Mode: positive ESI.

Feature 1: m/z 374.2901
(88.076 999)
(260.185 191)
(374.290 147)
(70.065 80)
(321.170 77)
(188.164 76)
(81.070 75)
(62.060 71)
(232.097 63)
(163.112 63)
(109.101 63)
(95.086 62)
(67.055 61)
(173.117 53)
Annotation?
Tentative composition C20H40NO5+. A better scan would help confirm this. Retention 200 s.

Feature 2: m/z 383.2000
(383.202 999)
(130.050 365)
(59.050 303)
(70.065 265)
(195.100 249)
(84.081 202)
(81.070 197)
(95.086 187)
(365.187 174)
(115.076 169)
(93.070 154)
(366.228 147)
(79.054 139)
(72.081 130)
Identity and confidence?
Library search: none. Tentative formulas, best first: C19H31N2O4S+ (score 0.33, explains 85%). Fragments with one fitting formula: 130.050 C5H8NO3+, 70.065 C4H8N+, 59.050 C3H7O+. Often a marker: 70.065 (proline immonium); isomers are possible. Retention 201 s.

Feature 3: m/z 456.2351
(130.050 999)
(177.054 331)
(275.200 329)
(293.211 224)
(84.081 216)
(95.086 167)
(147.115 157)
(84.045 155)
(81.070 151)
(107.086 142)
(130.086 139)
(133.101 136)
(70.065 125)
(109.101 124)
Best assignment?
C21H39KNO7+; most likely C21H39NO7 as [M+K]+. No structure assigned. This ion alone may not settle the call. Retention 201 s.

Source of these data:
Organism: Mus musculus
Instrument: Q Exactive
Preparation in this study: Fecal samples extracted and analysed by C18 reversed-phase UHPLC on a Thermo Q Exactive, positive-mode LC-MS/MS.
This injection: strain: C57BL/6N; treatment: control (no sleep disruption); method: C18 RP UHPLC, Q Exactive, positive mode; time: before sleep disruption; latitude and longitude as deposited: 42.06 N, 87.67 W; material: feces; medium: regular chow diet
Study: ONR MouseStudy
Tags: Sleep Disruption
